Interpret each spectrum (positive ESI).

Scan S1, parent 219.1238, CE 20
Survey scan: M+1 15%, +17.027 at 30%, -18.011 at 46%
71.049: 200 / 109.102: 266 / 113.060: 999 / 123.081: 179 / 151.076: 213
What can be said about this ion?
Tentative formulas, best first: C10H19O5+ 0.71. Top candidate: [M+H]+ of C10H18O5. Assuming C10H19O5+: fragments: 151.076 C9H11O2+, 123.081 C8H11O+, 113.060 C6H9O2+, 109.102 C8H13+, 71.049 C4H7O+. Retention 130 s.

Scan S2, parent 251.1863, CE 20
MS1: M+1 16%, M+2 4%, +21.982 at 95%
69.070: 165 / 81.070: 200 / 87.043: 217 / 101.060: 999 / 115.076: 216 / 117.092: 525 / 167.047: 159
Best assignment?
Tentative formulas, best first: C12H27O5+ 0.82. Top candidate: [M+H]+ of C12H26O5. Assuming C12H27O5+: fragment formulas: 117.092 C6H13O2+, 115.076 C6H11O2+, 101.060 C5H9O2+, 87.043 C4H7O2+, 81.070 C6H9+, 69.070 C5H9+. Retention 128 s.

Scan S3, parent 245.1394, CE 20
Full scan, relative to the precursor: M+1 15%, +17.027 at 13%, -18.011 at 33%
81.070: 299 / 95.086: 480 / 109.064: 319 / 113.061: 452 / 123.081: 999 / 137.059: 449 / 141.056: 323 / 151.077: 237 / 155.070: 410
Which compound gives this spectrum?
Composition C12H21O5+; not identified further. A better scan would help confirm this. Retention 125 s.
Peak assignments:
m/z 81.070 C6H9+
m/z 95.086 C7H11+
m/z 109.064 C7H9O+
m/z 113.061 C6H9O2+
m/z 123.081 C8H11O+
m/z 141.056 C7H9O3+
m/z 151.077 C9H11O2+ (loss of C3H10O3)
m/z 155.070 C8H11O3+ (loss of C4H10O2)

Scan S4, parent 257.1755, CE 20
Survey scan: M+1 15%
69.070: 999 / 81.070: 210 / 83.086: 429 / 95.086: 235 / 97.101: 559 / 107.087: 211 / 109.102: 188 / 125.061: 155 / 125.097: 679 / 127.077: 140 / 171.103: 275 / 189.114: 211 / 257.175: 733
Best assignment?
Ion C14H25O4+, likely [M+H]+ of C14H24O4; structure open. Retention 131 s.
Peak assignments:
m/z 69.070 C5H9+
m/z 81.070 C6H9+
m/z 83.086 C6H11+
m/z 95.086 C7H11+
m/z 97.101 C7H13+
m/z 107.087 C8H11+
m/z 109.102 C8H13+
m/z 125.061 C7H9O2+
m/z 125.097 C8H13O+
m/z 127.077 C7H11O2+
m/z 171.103 C9H15O3+ (loss of C5H10O)
m/z 189.114 C9H17O4+ (loss of C5H8)
m/z 257.175 precursor
Chance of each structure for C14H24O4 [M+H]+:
1,7-dioxacyclohexadecane-8,16-dione, O=C1CCCCCCCC(=O)OCCCCCO1: 30%
3,3-dimethyl-1,5-dioxacyclotetradecane-6,14-dione, CC1(C)COC(=O)CCCCCCCC(=O)OC1: 24%
something else: 46%

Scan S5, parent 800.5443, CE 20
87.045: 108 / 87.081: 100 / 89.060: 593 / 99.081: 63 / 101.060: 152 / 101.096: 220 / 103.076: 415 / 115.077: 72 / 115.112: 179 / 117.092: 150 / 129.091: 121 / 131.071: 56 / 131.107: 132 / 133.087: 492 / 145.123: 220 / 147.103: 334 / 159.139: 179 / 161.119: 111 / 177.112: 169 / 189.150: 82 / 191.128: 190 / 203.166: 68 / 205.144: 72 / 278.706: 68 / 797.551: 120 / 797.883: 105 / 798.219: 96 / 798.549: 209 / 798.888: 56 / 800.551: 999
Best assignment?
Low-mass fragments fit 115.077 C6H11O2+, 89.060 C4H9O2+, 87.045 C4H7O2+. The spectrum may be mixed. Retention 125 s.

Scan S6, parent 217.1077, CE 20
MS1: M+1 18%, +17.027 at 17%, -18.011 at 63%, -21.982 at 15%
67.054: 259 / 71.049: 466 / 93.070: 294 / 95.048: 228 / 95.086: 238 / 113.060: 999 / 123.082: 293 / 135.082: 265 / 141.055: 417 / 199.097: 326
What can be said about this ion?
Tentative composition C10H17O5+. The call may need more than this one scan. Retention 132 s.
Peak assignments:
m/z 67.054 C5H7+
m/z 71.049 C4H7O+
m/z 93.070 C7H9+
m/z 95.048 C6H7O+
m/z 95.086 C7H11+
m/z 113.060 C6H9O2+
m/z 123.082 C8H11O+ (loss of C2H6O4)
m/z 135.082 C9H11O+ (loss of CH6O4)
m/z 141.055 C7H9O3+ (loss of C3H8O2)
m/z 199.097 C10H15O4+ (loss of H2O)

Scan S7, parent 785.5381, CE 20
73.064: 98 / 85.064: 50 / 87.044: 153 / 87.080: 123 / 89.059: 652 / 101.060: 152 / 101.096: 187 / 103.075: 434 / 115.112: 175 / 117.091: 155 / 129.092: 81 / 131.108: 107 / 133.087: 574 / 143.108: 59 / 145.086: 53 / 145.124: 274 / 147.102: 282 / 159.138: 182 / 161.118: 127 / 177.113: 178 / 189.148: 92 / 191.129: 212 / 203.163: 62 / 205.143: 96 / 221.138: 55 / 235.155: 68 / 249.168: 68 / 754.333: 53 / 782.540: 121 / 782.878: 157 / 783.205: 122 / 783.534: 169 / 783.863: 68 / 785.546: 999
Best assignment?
Likely multiply charged ion. This ion alone may not settle the call. The spectrum may be mixed. Retention 124 s.

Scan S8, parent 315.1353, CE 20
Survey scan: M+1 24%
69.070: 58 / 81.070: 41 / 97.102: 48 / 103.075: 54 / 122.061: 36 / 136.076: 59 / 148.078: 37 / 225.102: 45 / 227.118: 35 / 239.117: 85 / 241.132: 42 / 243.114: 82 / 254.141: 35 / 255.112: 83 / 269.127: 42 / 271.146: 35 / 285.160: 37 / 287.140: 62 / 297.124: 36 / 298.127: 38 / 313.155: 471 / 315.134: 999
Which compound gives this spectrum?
Tentative composition C17H19N2O4+. The call may need more than this one scan. Retention 129 s.
Peak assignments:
m/z 69.070 C5H9+
m/z 81.070 C6H9+
m/z 97.102 C7H13+
m/z 103.075 C5H11O2+
m/z 122.061 C7H8NO+
m/z 136.076 C8H10NO+
m/z 148.078 C9H10NO+
m/z 225.102 C14H13N2O+ (loss of C3H6O3)
m/z 227.118 C14H15N2O+ (loss of C3H4O3)
m/z 239.117 C15H15N2O+ (loss of C2H4O3)
m/z 243.114 C14H15N2O2+ (loss of C3H4O2)
m/z 255.112 C15H15N2O2+ (loss of C2H4O2)
m/z 269.127 C16H17N2O2+ (loss of CH2O2)
m/z 271.146 C16H19N2O2+ (loss of CO2)
m/z 287.140 C16H19N2O3+ (loss of CO)
m/z 297.124 C17H17N2O3+ (loss of H2O)
m/z 315.134 precursor

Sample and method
Source: Homo sapiens
Instrument: Bruker Impact II QqTOF
Method: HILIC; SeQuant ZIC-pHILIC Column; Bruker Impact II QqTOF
Material: serum
Clinical group: decompensated NAFLD-related cirrhosis
This injection: chromatography: HILIC; SeQuant ZIC-pHILIC Column
Title: Cirrhosis-related metabolomics study
Repository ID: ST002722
